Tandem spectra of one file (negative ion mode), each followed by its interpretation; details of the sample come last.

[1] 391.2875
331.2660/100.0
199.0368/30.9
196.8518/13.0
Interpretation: Best ion formula, uncertain: C21H43O4S-. A better scan would help confirm this. Observed at 695 s. CE 30.
Peak formulas, by exact mass: 331.2660 C19H39O2S- loss of C2H4O2

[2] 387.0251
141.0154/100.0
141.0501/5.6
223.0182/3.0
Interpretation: Probably not a sample metabolite as such: salt cluster ion, C10H15O10Na4-. Observed at 697 s. CE 30.

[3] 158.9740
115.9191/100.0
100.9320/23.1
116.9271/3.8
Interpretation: Likely inorganic or metal-containing ion. Observed at 695 s. CE 30.

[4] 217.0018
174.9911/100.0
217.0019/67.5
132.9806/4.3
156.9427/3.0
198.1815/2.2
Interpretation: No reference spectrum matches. Ranked ion formulas (unconfirmed): C4H11O6P2-, score 0.16. Neutral losses: C2H2O to 174.9911. Observed at 697 s. CE 30.

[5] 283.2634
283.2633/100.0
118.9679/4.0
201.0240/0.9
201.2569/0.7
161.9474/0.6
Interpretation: Composition C18H35O2-; not identified further. Observed at 696 s. CE 30.

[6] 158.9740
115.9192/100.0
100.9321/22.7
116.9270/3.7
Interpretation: Likely inorganic or metal-containing ion. Observed at 698 s. CE 30.

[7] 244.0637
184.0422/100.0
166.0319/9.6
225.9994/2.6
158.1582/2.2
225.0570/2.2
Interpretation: Best ion formula, uncertain: C10H14NO4S-. A better scan would help confirm this. Observed at 698 s. CE 30.
Peak formulas, by exact mass: 184.0422 C8H10NO2S- loss of C2H4O2; 166.0319 C8H8NOS- loss of C2H6O3

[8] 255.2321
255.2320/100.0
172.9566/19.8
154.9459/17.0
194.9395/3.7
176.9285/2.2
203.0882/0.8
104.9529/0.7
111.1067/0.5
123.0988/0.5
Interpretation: Best ion formula, uncertain: C16H31O2-. Observed at 696 s. CE 30.

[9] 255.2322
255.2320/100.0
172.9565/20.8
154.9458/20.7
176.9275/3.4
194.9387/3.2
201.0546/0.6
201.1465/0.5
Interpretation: Best ion formula, uncertain: C16H31O2-. Observed at 694 s. CE 30.

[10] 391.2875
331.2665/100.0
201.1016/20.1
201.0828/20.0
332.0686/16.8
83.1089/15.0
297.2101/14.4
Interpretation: Best ion formula, uncertain: C21H43O4S-. A better scan would help confirm this. Observed at 699 s. CE 30.
Peak formulas, by exact mass: 331.2665 C19H39O2S- loss of C2H4O2

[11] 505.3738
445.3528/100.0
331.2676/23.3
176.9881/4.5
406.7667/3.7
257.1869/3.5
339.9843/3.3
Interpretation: Best ion formula, uncertain: C27H53O8-. A better scan would help confirm this. Observed at 700 s. CE 30.
Peak formulas, by exact mass: 445.3528 C25H49O6- loss of C2H4O2

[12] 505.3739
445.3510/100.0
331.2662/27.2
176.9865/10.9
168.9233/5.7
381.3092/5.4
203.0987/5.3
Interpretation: Best ion formula, uncertain: C27H53O8-. A better scan would help confirm this. Observed at 695 s. CE 30.
Peak formulas, by exact mass: 445.3510 C25H49O6- loss of C2H4O2

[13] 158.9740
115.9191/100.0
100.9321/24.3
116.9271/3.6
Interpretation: Likely inorganic or metal-containing ion. Observed at 701 s. CE 30.

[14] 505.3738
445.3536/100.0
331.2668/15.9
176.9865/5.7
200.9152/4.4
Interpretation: Best ion formula, uncertain: C27H53O8-. A better scan would help confirm this. Observed at 698 s. CE 30.
Peak formulas, by exact mass: 445.3536 C25H49O6- loss of C2H4O2

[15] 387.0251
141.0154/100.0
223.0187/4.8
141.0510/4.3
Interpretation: Probably not a sample metabolite as such: salt cluster ion, C10H15O10Na4-. Observed at 700 s. CE 30.

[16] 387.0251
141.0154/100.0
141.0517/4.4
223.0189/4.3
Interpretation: Probably not a sample metabolite as such: salt cluster ion, C10H15O10Na4-. Observed at 695 s. CE 30.

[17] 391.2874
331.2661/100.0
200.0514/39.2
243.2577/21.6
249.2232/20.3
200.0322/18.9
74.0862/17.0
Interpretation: Best ion formula, uncertain: C24H39O4-. A better scan would help confirm this. Observed at 702 s. CE 30.

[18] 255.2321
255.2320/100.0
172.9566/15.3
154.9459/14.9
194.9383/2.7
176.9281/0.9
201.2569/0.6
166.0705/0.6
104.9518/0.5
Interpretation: Best ion formula, uncertain: C16H31O2-. Observed at 699 s. CE 30.

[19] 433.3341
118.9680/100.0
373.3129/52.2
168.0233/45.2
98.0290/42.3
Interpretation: Best ion formula, uncertain: C27H45O4-. A better scan would help confirm this. Some main peaks are unassigned, so the spectrum may be mixed. Observed at 700 s. CE 30.

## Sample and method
Source: Homo sapiens
MS platform: Thermo Q Exactive Plus Orbitrap
Method: CSH, negative mode
Material: jejunum lumen supernatant
Time: time point 8
Sample metadata: factor: Time point 8
Data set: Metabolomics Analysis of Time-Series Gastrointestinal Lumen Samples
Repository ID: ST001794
